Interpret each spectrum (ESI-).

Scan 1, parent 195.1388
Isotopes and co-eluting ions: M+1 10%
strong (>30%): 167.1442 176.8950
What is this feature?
Tentative composition C12H19O2-. Some main peaks are unassigned, so the spectrum may be mixed. tR 6.0 min.

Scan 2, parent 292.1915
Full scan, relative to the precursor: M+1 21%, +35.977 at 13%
strong (>30%): 235.1206 [C13H17NO3-•]
medium (5-30%): 221.1574 236.1235
What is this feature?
Likely formula C17H27NO3 ([M-H]-, ion C17H26NO3-). (p = 0.97). tR 6.3 min.

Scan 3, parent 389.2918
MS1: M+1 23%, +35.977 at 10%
strong (>30%): 315.2538 [C18H35O4- (loss of C3H6O2)]
medium (5-30%): 316.2549
weak (<5%): 269.2509
Identity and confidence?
Ion formula C21H41O6-; adduct and structure open. Class: Fatty Acyls. (p = 0.97). tR 7.1 min.

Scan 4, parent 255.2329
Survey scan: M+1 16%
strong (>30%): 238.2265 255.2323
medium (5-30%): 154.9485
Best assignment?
Ion formula C16H31O2-; adduct and structure open. Possibly formed in the source. tR 7.8 min.

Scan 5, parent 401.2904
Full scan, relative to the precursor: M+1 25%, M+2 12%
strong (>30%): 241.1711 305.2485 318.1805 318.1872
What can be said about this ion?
Tentative composition C22H41O6-. Some main peaks are unassigned, so the spectrum may be mixed. tR 9.3 min.

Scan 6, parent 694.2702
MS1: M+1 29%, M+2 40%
strong (>30%): 235.1475 [C11H24O3P-] 335.2361 [C17H36O4P-] 634.5937 635.5900
What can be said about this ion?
Tentative composition C26H49NO18P-. (p = 0.51). tR 10.7 min.

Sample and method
Source: Asparagopsis taxiformis
Acquired on: Bruker timsTOF
Preparation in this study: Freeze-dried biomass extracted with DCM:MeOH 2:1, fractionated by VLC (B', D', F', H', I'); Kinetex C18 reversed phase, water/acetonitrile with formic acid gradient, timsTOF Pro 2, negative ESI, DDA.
Time: Fall
Material: gametophyte thalli
Sampling year: 2021
Sample: chromatography: Reversed phase; Phenomenex Kinetex C18 (50 x 2.1mm,1.7um); month: 10
Project: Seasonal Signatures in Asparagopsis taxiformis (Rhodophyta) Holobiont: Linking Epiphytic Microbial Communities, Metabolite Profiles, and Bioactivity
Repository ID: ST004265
